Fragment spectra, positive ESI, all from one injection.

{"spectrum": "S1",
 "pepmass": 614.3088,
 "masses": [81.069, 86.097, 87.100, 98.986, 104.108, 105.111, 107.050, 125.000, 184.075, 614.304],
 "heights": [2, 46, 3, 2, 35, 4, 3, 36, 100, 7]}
Best ion formula, uncertain: C30H49NO10P+. Likely class: Glycerophospholipids. RT = 3.1 min.
Peak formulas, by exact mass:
- 184.075: C5H15NO4P+
- 125.000: C2H6O4P+
- 104.108: C5H14NO+
- 86.097: C5H12N+

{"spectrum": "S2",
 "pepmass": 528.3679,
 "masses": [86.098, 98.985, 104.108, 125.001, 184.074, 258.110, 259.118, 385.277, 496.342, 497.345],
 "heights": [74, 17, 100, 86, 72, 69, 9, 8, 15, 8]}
By mass alone: 104.108 C5H14NO+, 86.098 C5H12N+. No formula scored well. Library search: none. RT = 3.4 min

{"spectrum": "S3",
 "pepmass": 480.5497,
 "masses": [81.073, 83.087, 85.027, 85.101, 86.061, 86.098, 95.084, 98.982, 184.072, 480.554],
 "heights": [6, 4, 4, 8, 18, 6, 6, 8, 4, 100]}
By mass alone: 86.061 C4H8NO+, 85.101 C6H13+, 83.087 C6H11+. No formula scored well. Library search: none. RT = 4.7 min

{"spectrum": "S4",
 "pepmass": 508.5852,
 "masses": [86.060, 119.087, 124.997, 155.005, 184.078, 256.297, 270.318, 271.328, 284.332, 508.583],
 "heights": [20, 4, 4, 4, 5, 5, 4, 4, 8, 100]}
By mass alone: 119.087 C9H11+, 86.060 C4H8NO+. No formula scored well. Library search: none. RT = 4.9 min

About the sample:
Organism: Mus musculus
Instrument: maXis
Health: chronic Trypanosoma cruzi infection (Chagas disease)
Material: heart tissue
Data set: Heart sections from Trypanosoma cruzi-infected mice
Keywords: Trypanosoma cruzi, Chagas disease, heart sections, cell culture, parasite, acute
